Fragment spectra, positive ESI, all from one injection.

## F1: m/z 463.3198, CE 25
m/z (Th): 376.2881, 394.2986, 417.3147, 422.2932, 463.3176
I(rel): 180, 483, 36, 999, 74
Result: Formula candidates: C23H47N2O5S+ (75% of fragment height). Retention 6.2 min.

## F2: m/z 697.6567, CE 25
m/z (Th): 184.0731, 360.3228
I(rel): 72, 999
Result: The ion is C44H86N2NaO2+. Another ion of the same compound would help confirm this. Retention 6.2 min.

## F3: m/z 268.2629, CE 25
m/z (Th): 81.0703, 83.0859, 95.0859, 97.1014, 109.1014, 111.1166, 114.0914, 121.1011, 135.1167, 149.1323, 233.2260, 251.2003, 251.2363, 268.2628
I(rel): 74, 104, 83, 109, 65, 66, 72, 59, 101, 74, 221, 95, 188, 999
assignment: C6H9+, C6H11+, C7H11+, C7H13+, C8H13+, C8H15+, C6H12NO+, C9H13+, C10H15+, -, C17H29+, -, C17H31O+, C17H34NO+ (precursor)
Result: A weak lead: FA 17:1 amide, C17H33NO, [M+H]+. Estimated probability 0.58. Retention 6.2 min.

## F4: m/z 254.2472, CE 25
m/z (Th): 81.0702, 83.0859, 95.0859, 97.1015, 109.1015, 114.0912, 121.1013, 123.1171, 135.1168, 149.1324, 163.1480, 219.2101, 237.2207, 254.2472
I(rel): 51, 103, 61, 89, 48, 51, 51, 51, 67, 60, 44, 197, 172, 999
assignment: C6H9+, C6H11+, C7H11+, C7H13+, C8H13+, C6H12NO+, C9H13+, C9H15+, C10H15+, -, -, C16H27+, C16H29O+, C16H32NO+ (precursor)
Result: Likely formula C16H31NO ([M+H]+, ion C16H32NO+). Estimated probability 0.89. Retention 6.2 min.

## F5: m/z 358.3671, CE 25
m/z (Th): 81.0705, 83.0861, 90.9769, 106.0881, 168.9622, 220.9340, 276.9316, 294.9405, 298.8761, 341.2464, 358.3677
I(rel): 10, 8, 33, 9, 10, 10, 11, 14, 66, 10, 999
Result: Ion formula probably C22H48NO2+. This scan alone may not settle the call. Retention 6.2 min.

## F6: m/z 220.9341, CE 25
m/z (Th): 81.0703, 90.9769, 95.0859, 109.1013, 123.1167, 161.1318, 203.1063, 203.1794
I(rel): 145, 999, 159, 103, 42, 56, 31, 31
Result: Unassigned. Retention 6.2 min.

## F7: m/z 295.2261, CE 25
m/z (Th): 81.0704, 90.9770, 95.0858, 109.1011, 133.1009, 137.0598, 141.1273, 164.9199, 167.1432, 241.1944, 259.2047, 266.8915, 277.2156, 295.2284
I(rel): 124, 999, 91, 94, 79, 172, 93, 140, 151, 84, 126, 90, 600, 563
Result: Likely formula C18H30O3 ([M+H]+, ion C18H31O3+). Retention 6.2 min.

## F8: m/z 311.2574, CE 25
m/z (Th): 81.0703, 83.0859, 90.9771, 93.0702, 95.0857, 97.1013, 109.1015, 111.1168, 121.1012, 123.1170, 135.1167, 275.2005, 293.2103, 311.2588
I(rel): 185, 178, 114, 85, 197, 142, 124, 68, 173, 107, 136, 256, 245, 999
assignment: C6H9+, C6H11+, -, C7H9+, C7H11+, C7H13+, C8H13+, C8H15+, C9H13+, C9H15+, C10H15+, -, -, C19H35O3+ (precursor)
Result: The ion is C19H35O3+. Estimated probability 1.00. Retention 6.2 min.

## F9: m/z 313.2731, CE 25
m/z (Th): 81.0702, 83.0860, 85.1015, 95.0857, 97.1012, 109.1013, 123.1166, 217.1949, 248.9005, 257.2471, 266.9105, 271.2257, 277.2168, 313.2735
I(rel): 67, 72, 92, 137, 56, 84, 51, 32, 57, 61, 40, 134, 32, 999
assignment: C6H9+, C6H11+, C6H13+, C7H11+, C7H13+, C8H13+, C9H15+, C16H25+, -, C16H33O2+, -, -, -, C19H37O3+ (precursor)
Result: Likely the lipid MG 16:0 (C19H38O4, [M+H-H2O]+). Estimated probability 0.71. Retention 6.3 min.

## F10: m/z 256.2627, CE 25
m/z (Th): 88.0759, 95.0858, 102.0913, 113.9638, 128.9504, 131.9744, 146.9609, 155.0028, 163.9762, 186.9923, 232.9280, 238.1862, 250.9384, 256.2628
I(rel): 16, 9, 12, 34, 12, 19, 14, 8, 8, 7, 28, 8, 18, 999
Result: Ion formula probably C16H34NO+. This spectrum alone may not be enough to confirm it. Retention 6.3 min.

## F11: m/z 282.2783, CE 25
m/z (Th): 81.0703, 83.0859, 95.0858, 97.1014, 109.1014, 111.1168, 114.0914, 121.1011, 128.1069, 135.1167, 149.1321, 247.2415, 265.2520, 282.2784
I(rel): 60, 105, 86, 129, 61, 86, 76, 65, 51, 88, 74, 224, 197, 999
assignment: C6H9+, C6H11+, C7H11+, C7H13+, C8H13+, C8H15+, C6H12NO+, C9H13+, C7H14NO+, C10H15+, C11H17+, C18H31+, C18H33O+, C18H36NO+ (precursor)
Result: A weak lead: FA 18:1 amide, C18H35NO, [M+H]+. Estimated probability 0.63. Retention 6.3 min.

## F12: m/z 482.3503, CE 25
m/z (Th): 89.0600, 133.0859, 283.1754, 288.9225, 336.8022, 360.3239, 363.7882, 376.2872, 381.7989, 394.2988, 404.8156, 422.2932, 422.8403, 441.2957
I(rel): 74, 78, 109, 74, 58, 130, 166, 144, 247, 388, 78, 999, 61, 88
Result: Fragments with one fitting formula: 133.0859 C6H13O3+, 89.0600 C4H9O2+. Formula candidates: C24H52NO6S+ (43% of fragment height). Retention 6.3 min.

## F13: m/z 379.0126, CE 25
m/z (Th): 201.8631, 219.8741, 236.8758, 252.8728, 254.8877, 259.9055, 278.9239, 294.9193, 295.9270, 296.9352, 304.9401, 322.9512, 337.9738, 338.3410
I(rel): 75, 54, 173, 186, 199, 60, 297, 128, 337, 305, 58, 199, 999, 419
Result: Reads as inorganic or metal-containing ion. Estimated probability 0.80. Retention 6.3 min.

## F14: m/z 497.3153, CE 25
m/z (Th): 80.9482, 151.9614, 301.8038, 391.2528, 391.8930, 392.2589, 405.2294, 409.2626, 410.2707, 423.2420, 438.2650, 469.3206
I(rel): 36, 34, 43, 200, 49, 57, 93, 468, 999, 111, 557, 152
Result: Formula candidates: C24H51O6P2+ (73% of fragment height). Retention 6.3 min.

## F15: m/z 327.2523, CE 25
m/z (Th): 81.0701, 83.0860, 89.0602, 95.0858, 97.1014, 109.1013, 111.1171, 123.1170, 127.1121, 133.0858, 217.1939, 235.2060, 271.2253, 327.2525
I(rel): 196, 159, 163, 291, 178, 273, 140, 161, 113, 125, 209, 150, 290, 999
assignment: C6H9+, C6H11+, -, C7H11+, C7H13+, C8H13+, C8H15+, C9H15+, C8H15O+, -, -, C16H27O+, -, C19H35O4+ (precursor)
Result: The ion is C19H35O4+. This scan alone may not settle the call. Estimated probability 0.95. Retention 6.3 min.

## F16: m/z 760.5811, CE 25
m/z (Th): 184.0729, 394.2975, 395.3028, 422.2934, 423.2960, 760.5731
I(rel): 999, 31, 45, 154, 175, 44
assignment: C5H15NO4P+, -, -, -, -, -
Result: Likely formula C42H82NO8P ([M+H]+, ion C42H83NO8P+). Likely class: Glycerophospholipids. Estimated probability 0.89. The spectrum may be mixed. Retention 6.3 min.

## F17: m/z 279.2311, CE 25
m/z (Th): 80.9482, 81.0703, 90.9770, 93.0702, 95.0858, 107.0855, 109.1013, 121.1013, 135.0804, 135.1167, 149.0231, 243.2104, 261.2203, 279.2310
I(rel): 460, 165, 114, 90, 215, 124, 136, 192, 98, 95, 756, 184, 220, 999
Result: The ion is C18H31O2+. Retention 6.3 min.

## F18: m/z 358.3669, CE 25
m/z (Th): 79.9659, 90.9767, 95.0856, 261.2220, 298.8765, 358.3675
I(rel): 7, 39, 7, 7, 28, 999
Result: Ion formula probably C22H48NO2+. Retention 6.3 min.

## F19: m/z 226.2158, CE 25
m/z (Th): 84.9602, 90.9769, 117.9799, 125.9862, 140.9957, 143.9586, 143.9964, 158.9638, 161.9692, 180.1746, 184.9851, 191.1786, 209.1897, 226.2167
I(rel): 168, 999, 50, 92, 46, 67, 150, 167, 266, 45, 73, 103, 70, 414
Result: Ion formula probably C14H28NO+. This scan alone may not settle the call. Much of the strong signal is not assigned to this ion. Retention 6.3 min.

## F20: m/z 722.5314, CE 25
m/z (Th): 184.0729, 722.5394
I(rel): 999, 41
assignment: C5H15NO4P+, C38H77NO9P+ (precursor)
Result: A weak lead: PC 30:0;O, C38H76NO9P, [M+H]+. Estimated probability 0.84. Retention 6.3 min.

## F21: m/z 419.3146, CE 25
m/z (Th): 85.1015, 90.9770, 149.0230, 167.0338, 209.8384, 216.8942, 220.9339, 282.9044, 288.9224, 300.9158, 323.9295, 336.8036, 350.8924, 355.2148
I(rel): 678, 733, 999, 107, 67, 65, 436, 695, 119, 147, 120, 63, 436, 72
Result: Likely formula C26H42O4 ([M+H]+, ion C26H43O4+). Much of the strong signal is not assigned to this ion. Retention 6.4 min.

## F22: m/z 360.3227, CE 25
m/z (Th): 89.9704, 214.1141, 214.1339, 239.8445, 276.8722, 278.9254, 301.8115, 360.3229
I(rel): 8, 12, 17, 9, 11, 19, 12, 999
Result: The ion is C22H43NNaO+. Another ion of the same compound would help confirm this. Retention 6.4 min.

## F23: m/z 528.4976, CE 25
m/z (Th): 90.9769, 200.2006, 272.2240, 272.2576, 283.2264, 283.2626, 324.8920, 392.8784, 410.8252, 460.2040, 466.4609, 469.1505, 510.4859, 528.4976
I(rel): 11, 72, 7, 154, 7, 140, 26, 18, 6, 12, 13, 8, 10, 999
assignment: -, C12H26NO+, -, -, C17H31O3+, C18H35O2+, -, -, -, -, C30H60NO2+, -, -, C32H66NO4+ (precursor)
Result: Likely formula C32H65NO4 ([M+H]+, ion C32H66NO4+). Estimated probability 0.95. Retention 6.4 min.
Possible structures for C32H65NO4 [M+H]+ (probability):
- CCCCCCCCCCCCCCCC(=O)OCCN(CCCCCCCCCC)CCOCCO (in silico) (0.20)
- something else (0.80)

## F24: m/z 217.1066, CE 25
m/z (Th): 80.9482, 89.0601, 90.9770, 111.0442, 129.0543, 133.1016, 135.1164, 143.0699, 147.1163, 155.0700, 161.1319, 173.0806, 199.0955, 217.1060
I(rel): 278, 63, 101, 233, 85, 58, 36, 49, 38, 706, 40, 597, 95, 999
assignment: -, C4H9O2+, -, C6H7O2+, C6H9O3+, -, -, C7H11O3+, -, C8H11O3+, -, C8H13O4+, -, C10H17O5+ (precursor)
Result: Likely formula C10H16O5 ([M+H]+, ion C10H17O5+). Estimated probability 0.79. Retention 6.4 min.
Possible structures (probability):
- Lactone G (AA-DEG), O=C1CCCCC(=O)OCCOCCO1 as [M+H]+ (0.29)
- bis(2-hydroxyethyl) hexanedioate, O=C(CCCCC(=O)OCCO)OCCO as [M+H-H2O]+ (0.05)
- something else (0.66)

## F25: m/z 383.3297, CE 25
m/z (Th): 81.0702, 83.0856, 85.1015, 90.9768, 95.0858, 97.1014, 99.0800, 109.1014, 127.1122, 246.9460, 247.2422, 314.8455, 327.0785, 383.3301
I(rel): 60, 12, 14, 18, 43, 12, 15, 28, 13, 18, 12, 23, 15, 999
assignment: C6H9+, C6H11+, C6H13+, -, C7H11+, C7H13+, C6H11O+, C8H13+, C8H15O+, -, C18H31+, -, -, C27H43O+ (precursor)
Result: Likely formula C27H42O ([M+H]+, ion C27H43O+). This scan alone may not settle the call. Estimated probability 0.71. Retention 6.4 min.
Possible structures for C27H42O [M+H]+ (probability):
- 3,5-cholestadien-7-one, CC(C)CCCC(C)C1CCC2C3C(=O)C=C4C=CCCC4(C)C3CCC12C (0.24)
- CC(C)CCCC(C)C1CCC2C3C(C=O)=C4C=CCCC4(C)C3CCC12C (0.08)
- CC(C)CCCC(C)C1CCC2C3C=CC4=CC(O)C=CC4(C)C3CCC12C (0.06)
- CC(C)CCCC(C)C1CCC2C3CC(=O)C4=CC=CCC4(C)C3CCC12C (0.03)
- CC(C)CCCC(C)C1CCC2C3CC=C4C(=O)C=CCC4(C)C3CCC12C (0.03)
- something else (0.56)

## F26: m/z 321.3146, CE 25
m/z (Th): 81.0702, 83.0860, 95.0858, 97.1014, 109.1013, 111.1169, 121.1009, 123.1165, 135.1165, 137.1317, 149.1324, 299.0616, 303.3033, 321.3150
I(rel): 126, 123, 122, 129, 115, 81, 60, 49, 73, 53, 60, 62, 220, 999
assignment: C6H9+, C6H11+, C7H11+, C7H13+, C8H13+, C8H15+, C9H13+, C9H15+, C10H15+, C10H17+, C11H17+, -, -, C22H41O+ (precursor)
Result: The ion is C22H41O+. Likely class: Fatty Acyls. Estimated probability 1.00. Retention 6.4 min.

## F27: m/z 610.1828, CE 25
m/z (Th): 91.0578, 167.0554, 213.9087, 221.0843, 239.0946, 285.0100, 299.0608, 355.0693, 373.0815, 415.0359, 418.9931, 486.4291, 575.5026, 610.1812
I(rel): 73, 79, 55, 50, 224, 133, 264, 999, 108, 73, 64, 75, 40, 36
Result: Reads as siloxane background ion. Estimated probability 0.95. Retention 6.4 min.

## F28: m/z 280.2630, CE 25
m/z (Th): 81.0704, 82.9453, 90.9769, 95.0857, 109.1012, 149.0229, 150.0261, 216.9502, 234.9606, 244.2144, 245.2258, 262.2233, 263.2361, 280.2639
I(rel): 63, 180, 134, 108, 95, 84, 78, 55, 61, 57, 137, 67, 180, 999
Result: The ion is C18H34NO+. This scan alone may not settle the call. Retention 6.4 min.

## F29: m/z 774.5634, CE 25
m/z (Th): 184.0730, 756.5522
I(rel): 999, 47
assignment: C5H15NO4P+, C42H79NO8P+
Result: Likely the lipid PC 34:2;O (C42H80NO9P, [M+H]+). Estimated probability 0.86. Retention 6.4 min.

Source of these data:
Sample origin: Homo sapiens
MS platform: ABI Sciex 6600 TripleTOF
Strain: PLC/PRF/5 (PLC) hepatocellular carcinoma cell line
Material: Cultured cells
Genotype: circLARP2 knockout
This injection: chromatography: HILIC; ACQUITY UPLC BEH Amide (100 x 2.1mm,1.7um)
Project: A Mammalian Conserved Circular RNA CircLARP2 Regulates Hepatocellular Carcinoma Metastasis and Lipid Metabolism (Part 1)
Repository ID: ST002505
